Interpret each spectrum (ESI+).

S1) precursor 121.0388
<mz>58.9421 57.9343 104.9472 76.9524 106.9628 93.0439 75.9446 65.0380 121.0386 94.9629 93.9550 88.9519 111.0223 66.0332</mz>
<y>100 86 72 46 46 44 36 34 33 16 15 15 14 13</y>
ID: Best ion formula, uncertain: C6H5N2O+. This ion alone may not settle the call. Much of the strong signal is not assigned to this ion. It comes off at 15.5 min.

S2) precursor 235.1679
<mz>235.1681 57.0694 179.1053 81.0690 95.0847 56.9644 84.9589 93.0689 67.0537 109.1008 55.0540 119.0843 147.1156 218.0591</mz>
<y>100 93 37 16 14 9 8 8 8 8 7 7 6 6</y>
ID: [M+H]+ of C15H22O2; a weak lead is 3,5-Ditert-butyl-4-hydroxybenzaldehyde, CC(C)(C)c1cc(C=O)cc(C(C)(C)C)c1O or something close to it. Confidence 0.53. It comes off at 15.5 min.
Chance of each structure for C15H22O2 [M+H]+: 3,5-Ditert-butyl-4-hydroxybenzaldehyde, CC(C)(C)c1cc(C=O)cc(C(C)(C)C)c1O 0.26 | 3,5-Di-tert-butylsalicylaldehyde, CC(C)(C)c1cc(C=O)c(O)c(C(C)(C)C)c1 0.12 | other 0.62
Fragment ions: 55.0540: C4H7+ | 57.0694: C4H9+ | 67.0537: C5H7+ | 81.0690: C6H9+ | 93.0689: C7H9+ | 95.0847: C7H11+ | 109.1008: C8H13+ | 119.0843: C9H11+ | 147.1156: C11H15+ (C4H8O2 lost) | 179.1053: C11H15O2+ (C4H8 lost) | 235.1681: precursor

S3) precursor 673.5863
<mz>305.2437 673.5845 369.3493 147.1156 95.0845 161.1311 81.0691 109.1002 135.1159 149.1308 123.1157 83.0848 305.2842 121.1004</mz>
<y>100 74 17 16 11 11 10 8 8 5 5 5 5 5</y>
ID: C45H78NaO2+; most likely C45H78O2 as [M+Na]+. No structure assigned. Class: Steroids and steroid derivatives. Confidence 0.78. It comes off at 15.6 min.
Fragment ions: 81.0691: C6H9+ | 83.0848: C6H11+ | 95.0845: C7H11+ | 109.1002: C8H13+ | 121.1004: C9H13+ | 123.1157: C9H15+ | 135.1159: C10H15+ | 147.1156: C11H15+ | 149.1308: C11H17+ | 161.1311: C12H17+ | 369.3493: C27H45+ | 673.5845: precursor

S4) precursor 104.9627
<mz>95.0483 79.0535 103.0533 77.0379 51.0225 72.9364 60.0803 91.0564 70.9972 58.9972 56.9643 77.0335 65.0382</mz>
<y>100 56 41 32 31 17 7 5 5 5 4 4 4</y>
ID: Neutral losses: CH4O to 72.9364. No confident formula. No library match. It comes off at 15.6 min.

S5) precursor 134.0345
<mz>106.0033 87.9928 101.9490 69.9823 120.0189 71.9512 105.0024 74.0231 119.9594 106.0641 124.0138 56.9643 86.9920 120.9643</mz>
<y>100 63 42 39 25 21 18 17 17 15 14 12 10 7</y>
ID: Neutral losses: C2H4 to 106.0033, C2H6O to 87.9928. No confident formula. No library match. It comes off at 15.6 min.

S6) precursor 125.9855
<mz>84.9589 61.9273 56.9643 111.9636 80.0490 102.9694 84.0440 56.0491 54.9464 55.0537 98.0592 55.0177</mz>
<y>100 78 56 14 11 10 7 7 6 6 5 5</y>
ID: Likely inorganic or metal-containing ion. Confidence 0.65. It comes off at 15.7 min.

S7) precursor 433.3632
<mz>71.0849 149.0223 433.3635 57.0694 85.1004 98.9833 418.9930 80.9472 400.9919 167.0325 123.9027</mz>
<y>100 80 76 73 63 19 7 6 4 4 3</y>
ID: Fragments with one fitting formula: 85.1004 C6H13+, 71.0849 C5H11+, 57.0694 C4H9+. Tentative formulas, best first: C26H50NaO3+, score 0.11. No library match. It comes off at 15.7 min.

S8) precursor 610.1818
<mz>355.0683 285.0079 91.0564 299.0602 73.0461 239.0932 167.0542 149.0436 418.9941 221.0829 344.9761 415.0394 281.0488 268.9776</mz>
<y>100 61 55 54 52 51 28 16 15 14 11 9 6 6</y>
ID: Likely siloxane background ion. Confidence 0.95. It comes off at 15.8 min.

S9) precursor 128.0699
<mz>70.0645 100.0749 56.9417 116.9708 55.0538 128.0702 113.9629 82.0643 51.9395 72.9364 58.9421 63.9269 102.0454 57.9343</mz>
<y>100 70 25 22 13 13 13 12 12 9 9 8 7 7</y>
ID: Neutral losses: CO to 100.0749, CH2O2 to 82.0643. Fragments with one fitting formula: 82.0643 C5H8N+, 70.0645 C4H8N+, 55.0538 C4H7+. Tentative formulas, best first: C6H10NO2+, score 0.44. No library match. It comes off at 15.8 min.

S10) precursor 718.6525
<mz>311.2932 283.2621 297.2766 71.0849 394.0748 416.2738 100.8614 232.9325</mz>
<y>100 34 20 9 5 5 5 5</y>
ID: Tentative formulas, best first: C42H88NO7+, score 0.81. Assuming C42H88NO7+: fragments: 311.2932 C20H39O2+, 297.2766 C19H37O2+, 283.2621 C18H35O2+, 71.0849 C5H11+. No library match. It comes off at 16.0 min.

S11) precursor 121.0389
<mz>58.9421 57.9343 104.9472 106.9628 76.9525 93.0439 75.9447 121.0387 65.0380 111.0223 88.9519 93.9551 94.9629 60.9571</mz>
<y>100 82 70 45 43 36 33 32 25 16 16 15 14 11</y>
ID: The ion is C6H5N2O+. This ion alone may not settle the call. Much of the strong signal is not assigned to this ion. It comes off at 16.1 min.

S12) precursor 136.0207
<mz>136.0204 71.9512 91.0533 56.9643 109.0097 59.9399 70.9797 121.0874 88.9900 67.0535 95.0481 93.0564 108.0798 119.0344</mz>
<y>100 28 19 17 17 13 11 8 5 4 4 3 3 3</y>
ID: Best ion formula, uncertain: C7H6NS+. The call may need more than this one scan. It comes off at 16.1 min.

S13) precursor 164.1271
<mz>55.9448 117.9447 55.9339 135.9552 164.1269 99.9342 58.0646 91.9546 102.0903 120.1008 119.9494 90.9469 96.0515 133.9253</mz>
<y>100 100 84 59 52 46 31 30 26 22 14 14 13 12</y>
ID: C7H18NO3+; most likely C7H18NO3 as [M]+. No structure assigned. Much of the strong signal is not assigned to this ion. It comes off at 16.1 min.

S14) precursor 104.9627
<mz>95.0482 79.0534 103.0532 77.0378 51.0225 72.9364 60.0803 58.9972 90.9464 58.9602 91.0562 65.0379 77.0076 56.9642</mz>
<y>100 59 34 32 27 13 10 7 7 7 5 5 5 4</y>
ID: Neutral losses: CH4O to 72.9364. No confident formula. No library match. It comes off at 16.1 min.

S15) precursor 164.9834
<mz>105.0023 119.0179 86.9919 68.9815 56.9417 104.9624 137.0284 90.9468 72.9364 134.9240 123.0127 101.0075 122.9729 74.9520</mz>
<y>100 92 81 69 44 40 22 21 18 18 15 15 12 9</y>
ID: Likely inorganic or metal-containing ion. Confidence 0.80. It comes off at 16.1 min.

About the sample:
MS platform: Orbitrap Fusion Lumos
Study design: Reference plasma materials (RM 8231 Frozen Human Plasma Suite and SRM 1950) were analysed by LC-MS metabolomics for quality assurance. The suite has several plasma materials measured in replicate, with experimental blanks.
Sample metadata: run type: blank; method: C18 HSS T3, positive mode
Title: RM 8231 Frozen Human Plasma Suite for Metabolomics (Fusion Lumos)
